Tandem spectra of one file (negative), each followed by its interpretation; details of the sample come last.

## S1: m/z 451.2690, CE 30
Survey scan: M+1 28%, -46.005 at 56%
405.2632, 1.00 (C24H37O5-) / 406.2681, 0.03
Identity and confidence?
The ion is C25H39O7-. Confidence 1.00. RT = 284 s

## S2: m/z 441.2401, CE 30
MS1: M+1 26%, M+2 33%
79.9573, 0.03 / 80.9650, 0.04 / 403.2473, 0.22 / 405.2633, 1.00 (C24H37O5-)
Which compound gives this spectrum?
Ion formula probably C24H38ClO5-. Confidence 0.54. RT = 284 s.
Candidates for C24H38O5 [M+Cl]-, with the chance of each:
  3-Dehydrocholic acid, CC(CCC(=O)O)C1CCC2C3C(O)CC4CC(=O)CCC4(C)C3CC(O)C12C, p=0.41
  none of these, p=0.59

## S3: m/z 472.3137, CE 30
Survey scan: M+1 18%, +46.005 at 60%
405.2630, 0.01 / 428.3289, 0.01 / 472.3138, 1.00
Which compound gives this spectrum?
Ion formula probably C29H43O5-. The selected precursor is its M+1 isotope peak. Confidence 0.72. RT = 284 s

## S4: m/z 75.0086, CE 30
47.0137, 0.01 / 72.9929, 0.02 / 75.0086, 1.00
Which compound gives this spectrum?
The ion is C2H3O3-. A better scan would help confirm this. RT = 285 s

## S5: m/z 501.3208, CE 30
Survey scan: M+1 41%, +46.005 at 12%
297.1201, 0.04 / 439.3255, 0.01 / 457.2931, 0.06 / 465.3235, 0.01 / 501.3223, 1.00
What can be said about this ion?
Ion formula probably C30H45O6-. RT = 285 s

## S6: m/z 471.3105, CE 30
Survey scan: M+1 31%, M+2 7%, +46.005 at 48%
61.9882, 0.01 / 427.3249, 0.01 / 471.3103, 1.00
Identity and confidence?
Ion formula probably C29H43O5-. RT = 286 s

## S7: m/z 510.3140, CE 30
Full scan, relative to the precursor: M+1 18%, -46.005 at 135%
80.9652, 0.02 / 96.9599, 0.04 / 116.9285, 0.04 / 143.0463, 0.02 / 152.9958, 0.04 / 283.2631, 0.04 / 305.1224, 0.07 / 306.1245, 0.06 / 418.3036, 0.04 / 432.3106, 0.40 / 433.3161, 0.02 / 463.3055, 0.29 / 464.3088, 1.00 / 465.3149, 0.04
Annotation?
The ion is C28H45O8-. The selected precursor is its M+1 isotope peak. RT = 287 s

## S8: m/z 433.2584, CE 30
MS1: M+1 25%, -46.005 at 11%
124.0071, 0.03 / 152.9958, 0.02 / 387.2526, 1.00 (C24H35O4-) / 388.2564, 0.04
Best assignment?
Ion formula probably C25H37O6-. Confidence 0.90. RT = 289 s

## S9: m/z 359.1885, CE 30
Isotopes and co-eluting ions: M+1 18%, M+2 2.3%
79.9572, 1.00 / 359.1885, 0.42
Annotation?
Ion formula probably C18H31O5S-. Confidence 0.67. RT = 289 s.
Candidates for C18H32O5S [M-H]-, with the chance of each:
  12-sulfooctadeca-9,12-dienoic acid, CCCCCC=C(CC=CCCCCCCCC(=O)O)S(=O)(=O)O, p=0.18
  2-sulfooctadeca-9,12-dienoic acid, CCCCCC=CCC=CCCCCCCC(C(=O)O)S(=O)(=O)O, p=0.05
  none of these, p=0.77

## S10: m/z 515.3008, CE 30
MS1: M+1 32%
453.2995, 0.03 (C29H41O4-) / 471.3109, 0.03 (C29H43O5-) / 515.2992, 1.00 (C30H43O7- precursor)
What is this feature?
Ion formula probably C30H43O7-. Confidence 0.67. RT = 290 s

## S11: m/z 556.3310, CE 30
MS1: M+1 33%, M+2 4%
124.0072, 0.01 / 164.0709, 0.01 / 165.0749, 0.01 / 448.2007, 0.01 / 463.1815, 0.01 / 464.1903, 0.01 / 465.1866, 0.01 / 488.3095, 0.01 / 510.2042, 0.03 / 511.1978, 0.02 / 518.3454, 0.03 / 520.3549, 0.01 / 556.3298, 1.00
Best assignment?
Ion formula probably C29H50NO7S-. This ion alone may not settle the call. RT = 290 s

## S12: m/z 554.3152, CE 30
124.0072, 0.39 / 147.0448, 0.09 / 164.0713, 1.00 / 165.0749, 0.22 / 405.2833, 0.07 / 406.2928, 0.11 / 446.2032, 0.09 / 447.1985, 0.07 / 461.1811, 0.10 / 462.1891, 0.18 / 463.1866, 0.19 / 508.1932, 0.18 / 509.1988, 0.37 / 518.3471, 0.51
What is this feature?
Ion formula probably C29H48NO7S-. A better scan would help confirm this. The spectrum may be mixed. RT = 290 s

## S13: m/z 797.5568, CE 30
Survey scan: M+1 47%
391.2845, 0.10 (C24H39O4-) / 405.2628, 1.00 (C24H37O5-) / 406.2666, 0.05 / 407.2780, 0.02
What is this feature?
Ion formula probably C48H77O9-. Confidence 0.54. RT = 291 s

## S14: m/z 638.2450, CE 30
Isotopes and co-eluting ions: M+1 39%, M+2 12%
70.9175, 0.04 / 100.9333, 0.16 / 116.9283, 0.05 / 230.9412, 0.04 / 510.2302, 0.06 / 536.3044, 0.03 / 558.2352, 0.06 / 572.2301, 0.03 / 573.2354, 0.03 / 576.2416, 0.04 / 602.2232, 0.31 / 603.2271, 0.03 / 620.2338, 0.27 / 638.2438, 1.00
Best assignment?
Precursor loses H2O to 620.2338, 2 H2O to 602.2232. RT = 291 s

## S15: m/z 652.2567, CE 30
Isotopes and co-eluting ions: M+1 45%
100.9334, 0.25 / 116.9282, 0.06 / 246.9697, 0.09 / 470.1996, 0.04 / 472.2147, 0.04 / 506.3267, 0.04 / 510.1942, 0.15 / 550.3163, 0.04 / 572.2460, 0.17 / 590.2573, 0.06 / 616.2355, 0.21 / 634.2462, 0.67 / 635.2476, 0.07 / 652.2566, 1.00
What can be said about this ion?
Precursor loses H2O to 634.2462, 2 H2O to 616.2355. RT = 291 s

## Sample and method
Species: Mus musculus
Instrument: Thermo Orbitrap Exploris 120
Material: ileal contents
Dose: 12 mg/kg
Treatment: sodium fluoride (gavage)
Extract: 80% methanol-water
Time: 8 weeks
Strain: C57BL/6J
Study: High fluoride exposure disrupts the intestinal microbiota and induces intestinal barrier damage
